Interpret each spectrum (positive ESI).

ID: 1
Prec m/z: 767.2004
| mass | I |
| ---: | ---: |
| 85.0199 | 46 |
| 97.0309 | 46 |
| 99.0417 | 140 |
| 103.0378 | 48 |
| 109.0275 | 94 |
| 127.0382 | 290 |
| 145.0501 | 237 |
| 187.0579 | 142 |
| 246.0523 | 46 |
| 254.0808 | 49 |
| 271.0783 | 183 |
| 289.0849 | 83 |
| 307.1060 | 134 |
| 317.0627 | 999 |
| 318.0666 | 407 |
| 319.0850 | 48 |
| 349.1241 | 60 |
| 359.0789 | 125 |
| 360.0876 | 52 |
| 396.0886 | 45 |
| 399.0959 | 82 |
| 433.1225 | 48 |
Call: C34H39O20+; most likely C34H38O20 as [M+H]+. No structure assigned. Estimated probability 0.81. tR 3.3 min.
Structure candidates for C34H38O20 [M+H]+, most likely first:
- COc1cc(-c2oc3cc(O)cc(O)c3c(=O)c2OC2OC(COC(=O)CC(C)(O)CC(=O)O)C(O)C(O)C2OC2OC(C)C(=O)C(O)C2O)ccc1O (in silico), p=11%
- other, p=89%
Fragment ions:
- 103.0378 = C4H7O3+
- 109.0275 = C6H5O2+
- 127.0382 = C6H7O3+
- 145.0501 = C6H9O4+
- 271.0783 = C12H15O7+
- 289.0849 = C19H13O3+
- 317.0627 = C16H13O7+
- 319.0850 = C9H19O12+
- 349.1241 = C25H17O2+
- 359.0789 = C11H19O13+
- 399.0959 = C10H23O16+

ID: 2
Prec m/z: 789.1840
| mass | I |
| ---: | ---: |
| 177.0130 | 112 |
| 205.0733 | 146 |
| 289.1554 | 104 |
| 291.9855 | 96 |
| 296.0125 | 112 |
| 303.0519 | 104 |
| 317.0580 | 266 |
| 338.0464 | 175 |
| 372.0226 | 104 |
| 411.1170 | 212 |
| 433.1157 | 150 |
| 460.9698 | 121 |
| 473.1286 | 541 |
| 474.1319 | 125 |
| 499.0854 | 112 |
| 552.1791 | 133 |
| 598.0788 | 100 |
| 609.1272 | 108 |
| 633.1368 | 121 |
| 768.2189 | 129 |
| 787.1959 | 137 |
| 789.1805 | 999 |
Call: Best ion formula, uncertain: C34H38NaO20+. This ion alone may not settle the call. Estimated probability 0.77. tR 3.3 min.
Fragment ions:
- 460.9698 = C11H9O20+
- 633.1368 = C27H30NaO16+
- 789.1805 = C34H38NaO20+ (precursor)

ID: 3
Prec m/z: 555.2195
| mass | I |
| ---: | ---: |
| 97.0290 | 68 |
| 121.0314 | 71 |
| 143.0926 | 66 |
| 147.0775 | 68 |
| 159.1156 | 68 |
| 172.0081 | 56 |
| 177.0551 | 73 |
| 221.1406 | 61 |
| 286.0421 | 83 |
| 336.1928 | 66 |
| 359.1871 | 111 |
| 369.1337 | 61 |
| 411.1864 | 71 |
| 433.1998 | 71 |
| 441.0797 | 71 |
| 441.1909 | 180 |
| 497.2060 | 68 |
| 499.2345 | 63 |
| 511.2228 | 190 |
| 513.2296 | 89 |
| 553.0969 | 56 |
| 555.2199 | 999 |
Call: Best ion formula, uncertain: C28H36NaO10+. A better scan would help confirm this. Estimated probability 0.78. tR 3.5 min.
Fragment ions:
- 97.0290 = C5H5O2+
- 147.0775 = C8H12NaO+
- 159.1156 = C12H15+
- 177.0551 = C10H9O3+
- 369.1337 = C21H21O6+
- 441.0797 = C20H18NaO10+
- 441.1909 = C25H29O7+
- 555.2199 = C28H36NaO10+ (precursor)

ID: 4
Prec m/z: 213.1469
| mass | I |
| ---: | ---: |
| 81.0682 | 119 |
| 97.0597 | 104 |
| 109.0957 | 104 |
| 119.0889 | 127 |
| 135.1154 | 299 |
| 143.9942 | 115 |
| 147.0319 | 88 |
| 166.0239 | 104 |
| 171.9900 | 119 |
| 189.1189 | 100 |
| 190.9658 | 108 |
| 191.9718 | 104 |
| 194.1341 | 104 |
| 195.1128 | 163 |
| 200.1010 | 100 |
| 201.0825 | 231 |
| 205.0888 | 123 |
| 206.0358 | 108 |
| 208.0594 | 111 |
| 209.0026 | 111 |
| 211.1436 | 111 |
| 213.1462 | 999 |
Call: Best ion formula, uncertain: C12H21O3+. A better scan would help confirm this. tR 3.9 min.

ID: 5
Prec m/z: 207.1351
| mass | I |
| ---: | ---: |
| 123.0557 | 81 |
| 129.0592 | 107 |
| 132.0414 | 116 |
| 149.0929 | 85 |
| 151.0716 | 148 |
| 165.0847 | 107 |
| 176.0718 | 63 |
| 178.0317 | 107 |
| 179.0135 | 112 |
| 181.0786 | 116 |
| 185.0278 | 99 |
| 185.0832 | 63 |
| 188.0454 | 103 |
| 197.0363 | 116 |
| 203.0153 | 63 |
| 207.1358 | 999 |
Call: Best ion formula, uncertain: C11H20NaO2+. This ion alone may not settle the call. tR 4.0 min.

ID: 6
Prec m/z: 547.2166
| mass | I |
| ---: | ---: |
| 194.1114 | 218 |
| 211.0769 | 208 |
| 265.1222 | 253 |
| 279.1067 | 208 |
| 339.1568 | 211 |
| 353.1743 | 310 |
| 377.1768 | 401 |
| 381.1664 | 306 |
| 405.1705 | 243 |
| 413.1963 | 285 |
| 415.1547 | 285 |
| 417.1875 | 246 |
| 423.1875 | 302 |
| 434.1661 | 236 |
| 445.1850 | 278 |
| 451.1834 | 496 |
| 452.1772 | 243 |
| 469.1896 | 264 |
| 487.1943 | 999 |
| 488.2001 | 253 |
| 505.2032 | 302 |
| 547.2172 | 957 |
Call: Best ion formula, uncertain: C28H35O11+. A better scan would help confirm this. Estimated probability 0.81. tR 4.1 min.
Fragment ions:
- 265.1222 = C18H17O2+
- 279.1067 = C11H19O8+
- 339.1568 = C21H23O4+
- 353.1743 = C22H25O4+
- 381.1664 = C23H25O5+
- 405.1705 = C25H25O5+
- 413.1963 = C24H29O6+
- 415.1547 = C26H23O5+
- 417.1875 = C23H29O7+
- 445.1850 = C24H29O8+
- 487.1943 = C26H31O9+
- 505.2032 = C26H33O10+
- 547.2172 = C28H35O11+ (precursor)

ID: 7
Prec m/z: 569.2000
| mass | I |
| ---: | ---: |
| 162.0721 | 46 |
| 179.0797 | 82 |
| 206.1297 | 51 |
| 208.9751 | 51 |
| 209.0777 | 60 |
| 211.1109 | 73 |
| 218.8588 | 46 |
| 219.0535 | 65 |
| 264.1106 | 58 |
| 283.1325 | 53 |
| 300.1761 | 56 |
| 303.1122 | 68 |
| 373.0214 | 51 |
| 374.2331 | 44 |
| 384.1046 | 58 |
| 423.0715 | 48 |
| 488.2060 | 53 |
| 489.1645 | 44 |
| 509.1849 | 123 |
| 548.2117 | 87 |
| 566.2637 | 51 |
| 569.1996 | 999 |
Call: Best ion formula, uncertain: C28H34NaO11+. This ion alone may not settle the call. tR 4.1 min.

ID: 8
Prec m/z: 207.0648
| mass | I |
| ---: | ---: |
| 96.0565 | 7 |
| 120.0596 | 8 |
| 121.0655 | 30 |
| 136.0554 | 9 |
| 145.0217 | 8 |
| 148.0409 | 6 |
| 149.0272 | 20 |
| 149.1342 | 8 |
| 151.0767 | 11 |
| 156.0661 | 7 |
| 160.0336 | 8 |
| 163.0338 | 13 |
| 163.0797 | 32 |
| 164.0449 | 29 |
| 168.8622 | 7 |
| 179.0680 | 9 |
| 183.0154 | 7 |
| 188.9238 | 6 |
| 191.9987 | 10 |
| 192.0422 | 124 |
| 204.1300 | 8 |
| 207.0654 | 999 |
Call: C11H11O4+; most likely C11H10O4 as [M+H]+. No structure assigned. Class: Coumarins and derivatives. Estimated probability 0.90. tR 4.1 min.
Structure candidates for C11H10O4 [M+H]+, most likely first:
- Citropten, COc1cc(OC)c2ccc(=O)oc2c1, p=34%
- 4,8-dimethoxychromen-2-one, COc1cc(=O)oc2c(OC)cccc12, p=4%
- 2,3-dimethoxychromen-7-one, COc1cc2ccc(=O)cc-2oc1OC, p=3%
- other, p=59%
Fragment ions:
- 121.0655 = C8H9O+
- 207.0654 = C11H11O4+ (precursor)

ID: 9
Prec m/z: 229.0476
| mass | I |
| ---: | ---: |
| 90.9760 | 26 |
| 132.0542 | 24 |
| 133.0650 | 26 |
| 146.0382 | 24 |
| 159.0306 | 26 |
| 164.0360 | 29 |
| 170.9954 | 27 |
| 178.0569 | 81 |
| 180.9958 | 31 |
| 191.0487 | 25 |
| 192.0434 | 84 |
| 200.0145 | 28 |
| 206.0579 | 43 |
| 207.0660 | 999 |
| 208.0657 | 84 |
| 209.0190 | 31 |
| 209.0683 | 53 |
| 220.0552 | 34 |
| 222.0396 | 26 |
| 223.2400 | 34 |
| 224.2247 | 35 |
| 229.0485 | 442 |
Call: The ion is C11H10NaO4+. This ion alone may not settle the call. Some main peaks are unassigned, so the spectrum may be mixed. tR 4.2 min.

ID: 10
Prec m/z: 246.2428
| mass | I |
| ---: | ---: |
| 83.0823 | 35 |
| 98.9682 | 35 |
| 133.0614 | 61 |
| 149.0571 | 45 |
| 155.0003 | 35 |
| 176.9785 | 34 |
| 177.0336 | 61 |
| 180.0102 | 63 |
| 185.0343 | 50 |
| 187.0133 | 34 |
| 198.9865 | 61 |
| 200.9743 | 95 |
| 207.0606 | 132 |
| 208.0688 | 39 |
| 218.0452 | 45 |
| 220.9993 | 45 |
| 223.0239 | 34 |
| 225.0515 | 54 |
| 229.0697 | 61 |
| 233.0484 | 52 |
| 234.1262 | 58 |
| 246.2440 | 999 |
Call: Best ion formula, uncertain: C14H32NO2+. A better scan would help confirm this. tR 4.2 min.

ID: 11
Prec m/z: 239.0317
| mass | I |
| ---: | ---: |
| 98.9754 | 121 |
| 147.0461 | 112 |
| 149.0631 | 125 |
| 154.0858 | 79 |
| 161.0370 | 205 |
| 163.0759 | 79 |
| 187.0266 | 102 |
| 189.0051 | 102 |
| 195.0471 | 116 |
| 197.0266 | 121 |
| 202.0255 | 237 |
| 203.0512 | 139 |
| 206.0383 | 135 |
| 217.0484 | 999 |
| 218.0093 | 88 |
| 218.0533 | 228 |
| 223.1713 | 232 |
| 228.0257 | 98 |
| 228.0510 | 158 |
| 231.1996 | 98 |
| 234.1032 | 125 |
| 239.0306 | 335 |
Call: The ion is C12H8NaO4+. This ion alone may not settle the call. Some main peaks are unassigned, so the spectrum may be mixed. tR 4.4 min.

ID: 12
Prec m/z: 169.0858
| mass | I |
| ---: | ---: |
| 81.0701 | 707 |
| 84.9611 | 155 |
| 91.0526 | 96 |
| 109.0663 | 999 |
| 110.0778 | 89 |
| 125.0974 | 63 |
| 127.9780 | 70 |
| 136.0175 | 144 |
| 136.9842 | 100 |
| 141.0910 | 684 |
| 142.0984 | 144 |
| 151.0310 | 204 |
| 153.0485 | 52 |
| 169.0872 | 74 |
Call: The ion is C9H13O3+. A better scan would help confirm this. Some main peaks are unassigned, so the spectrum may be mixed. tR 4.6 min.

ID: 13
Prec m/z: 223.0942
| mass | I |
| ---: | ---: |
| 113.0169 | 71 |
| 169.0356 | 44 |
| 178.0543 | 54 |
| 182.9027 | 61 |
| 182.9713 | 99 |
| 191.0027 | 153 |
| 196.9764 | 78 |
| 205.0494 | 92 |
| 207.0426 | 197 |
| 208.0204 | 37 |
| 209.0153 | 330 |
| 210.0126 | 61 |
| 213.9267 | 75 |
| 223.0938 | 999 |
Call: Likely siloxane background ion. A better scan would help confirm this. Estimated probability 0.93. tR 4.8 min.

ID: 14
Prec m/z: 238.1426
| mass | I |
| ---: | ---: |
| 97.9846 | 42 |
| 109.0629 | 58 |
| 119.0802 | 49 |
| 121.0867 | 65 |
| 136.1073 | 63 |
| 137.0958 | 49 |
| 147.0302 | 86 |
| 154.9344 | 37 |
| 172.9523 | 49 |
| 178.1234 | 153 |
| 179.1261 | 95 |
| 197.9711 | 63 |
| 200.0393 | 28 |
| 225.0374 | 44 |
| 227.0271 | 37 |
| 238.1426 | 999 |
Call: The ion is C13H20NO3+. A better scan would help confirm this. tR 4.8 min.

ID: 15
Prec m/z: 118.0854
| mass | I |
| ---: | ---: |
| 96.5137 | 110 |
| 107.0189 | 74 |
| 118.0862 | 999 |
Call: The ion is C5H12NO2+. A better scan would help confirm this. tR 4.9 min.

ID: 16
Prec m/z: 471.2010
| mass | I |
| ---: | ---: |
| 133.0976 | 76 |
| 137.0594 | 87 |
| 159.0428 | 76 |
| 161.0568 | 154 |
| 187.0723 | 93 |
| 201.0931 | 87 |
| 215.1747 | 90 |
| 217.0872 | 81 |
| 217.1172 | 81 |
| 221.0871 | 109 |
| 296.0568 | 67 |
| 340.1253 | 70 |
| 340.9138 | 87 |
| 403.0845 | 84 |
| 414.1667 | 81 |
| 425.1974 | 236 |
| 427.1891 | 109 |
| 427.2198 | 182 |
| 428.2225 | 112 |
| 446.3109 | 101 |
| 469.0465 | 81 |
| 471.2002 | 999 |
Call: The ion is C26H31O8+. A better scan would help confirm this. tR 4.9 min.

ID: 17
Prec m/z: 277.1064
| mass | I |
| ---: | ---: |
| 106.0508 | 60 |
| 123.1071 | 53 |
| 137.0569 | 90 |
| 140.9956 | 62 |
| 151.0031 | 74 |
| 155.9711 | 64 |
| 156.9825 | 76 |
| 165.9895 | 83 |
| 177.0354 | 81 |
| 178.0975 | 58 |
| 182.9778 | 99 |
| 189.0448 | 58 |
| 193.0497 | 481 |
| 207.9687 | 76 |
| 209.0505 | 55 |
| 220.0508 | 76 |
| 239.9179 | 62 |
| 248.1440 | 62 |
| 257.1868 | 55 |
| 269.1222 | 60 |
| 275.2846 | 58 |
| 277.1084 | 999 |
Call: Best ion formula, uncertain: C15H17O5+. tR 5.0 min.

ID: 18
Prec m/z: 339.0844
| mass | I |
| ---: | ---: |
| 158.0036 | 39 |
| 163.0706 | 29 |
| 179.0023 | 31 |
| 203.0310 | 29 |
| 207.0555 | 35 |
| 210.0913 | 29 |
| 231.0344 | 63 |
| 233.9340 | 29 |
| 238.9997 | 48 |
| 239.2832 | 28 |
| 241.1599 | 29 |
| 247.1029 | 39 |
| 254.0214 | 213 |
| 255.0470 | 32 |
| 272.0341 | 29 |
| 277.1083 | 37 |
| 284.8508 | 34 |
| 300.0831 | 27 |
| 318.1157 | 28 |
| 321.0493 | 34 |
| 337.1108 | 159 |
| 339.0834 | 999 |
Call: The ion is C17H16NaO6+. A better scan would help confirm this. tR 5.0 min.

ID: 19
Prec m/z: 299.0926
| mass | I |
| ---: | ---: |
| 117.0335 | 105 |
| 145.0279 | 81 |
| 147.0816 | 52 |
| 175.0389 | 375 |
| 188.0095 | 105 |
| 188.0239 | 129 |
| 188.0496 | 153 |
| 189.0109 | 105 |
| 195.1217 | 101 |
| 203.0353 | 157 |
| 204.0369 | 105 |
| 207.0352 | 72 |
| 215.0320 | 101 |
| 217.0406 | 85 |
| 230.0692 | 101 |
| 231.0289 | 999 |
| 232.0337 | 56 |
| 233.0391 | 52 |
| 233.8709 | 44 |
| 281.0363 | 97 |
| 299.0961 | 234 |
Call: The ion is C17H15O5+. Class: Coumarins and derivatives. Estimated probability 0.92. tR 5.1 min.
Structure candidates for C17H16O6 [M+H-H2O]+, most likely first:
- Byakangelicol, COc1c2ccoc2c(OCC2OC2(C)C)c2oc(=O)ccc12, p=23%
- Apaensin, C=C(C)C(O)COc1c2ccoc2c(OC)c2oc(=O)ccc12, p=16%
- C=C(C)C(O)COc1c2occc2c(OC)c2ccc(=O)oc12, p=8%
- other, p=53%
Fragment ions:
- 117.0335 = C8H5O+
- 145.0279 = C9H5O2+
- 175.0389 = C10H7O3+
- 215.0320 = C12H7O4+
- 231.0289 = C12H7O5+

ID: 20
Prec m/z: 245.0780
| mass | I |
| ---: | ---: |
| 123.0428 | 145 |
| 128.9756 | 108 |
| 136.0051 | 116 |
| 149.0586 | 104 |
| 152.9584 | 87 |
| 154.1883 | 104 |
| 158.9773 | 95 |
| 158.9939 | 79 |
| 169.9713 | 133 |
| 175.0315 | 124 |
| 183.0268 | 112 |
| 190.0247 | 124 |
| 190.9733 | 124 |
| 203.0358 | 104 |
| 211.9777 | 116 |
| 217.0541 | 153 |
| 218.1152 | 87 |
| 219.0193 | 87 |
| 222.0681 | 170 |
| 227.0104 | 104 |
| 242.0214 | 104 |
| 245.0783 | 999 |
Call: Best ion formula, uncertain: C12H14NaO4+. A better scan would help confirm this. tR 5.1 min.

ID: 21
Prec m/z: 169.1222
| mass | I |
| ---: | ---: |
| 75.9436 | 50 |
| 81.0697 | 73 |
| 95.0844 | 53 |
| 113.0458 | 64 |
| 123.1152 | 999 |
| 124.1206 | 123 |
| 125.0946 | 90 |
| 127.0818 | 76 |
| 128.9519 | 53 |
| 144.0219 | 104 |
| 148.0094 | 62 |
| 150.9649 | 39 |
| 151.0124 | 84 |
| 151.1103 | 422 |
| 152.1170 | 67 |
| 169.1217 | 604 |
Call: C10H17O2+; most likely C10H16O2 as [M+H]+. No structure assigned. A better scan would help confirm this. Estimated probability 0.93. tR 5.3 min.
Structure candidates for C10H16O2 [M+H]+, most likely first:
- Geranic acid, CC(C)=CCCC(C)=CC(=O)O, p=35%
- CC1COC(=O)C2C(C)CCC12, p=10%
- Chrysanthemic acid, CC(C)=CC1C(C(=O)O)C1(C)C, p=7%
- 2-tert-butyl-4-methyl-2,3-dihydropyran-6-one, CC1=CC(=O)OC(C(C)(C)C)C1, p=3%
- 6,6-dimethyl-3-propan-2-ylideneoxan-2-one, CC(C)=C1CCC(C)(C)OC1=O, p=3%
- other, p=42%
Fragment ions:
- 81.0697 = C6H9+
- 95.0844 = C7H11+
- 123.1152 = C9H15+
- 125.0946 = C8H13O+
- 151.1103 = C10H15O+
- 169.1217 = C10H17O2+ (precursor)

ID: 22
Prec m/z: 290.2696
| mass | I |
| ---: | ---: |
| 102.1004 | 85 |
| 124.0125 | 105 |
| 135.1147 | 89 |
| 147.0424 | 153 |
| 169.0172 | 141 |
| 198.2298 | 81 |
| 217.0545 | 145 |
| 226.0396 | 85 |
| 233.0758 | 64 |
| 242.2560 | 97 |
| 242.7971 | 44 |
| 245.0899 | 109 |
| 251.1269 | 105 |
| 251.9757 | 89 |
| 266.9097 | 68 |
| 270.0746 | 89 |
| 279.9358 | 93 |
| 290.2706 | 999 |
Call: Best ion formula, uncertain: C16H36NO3+. A better scan would help confirm this. tR 5.5 min.

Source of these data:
Instrument: maXis 4G
Run type: blank
Dataset: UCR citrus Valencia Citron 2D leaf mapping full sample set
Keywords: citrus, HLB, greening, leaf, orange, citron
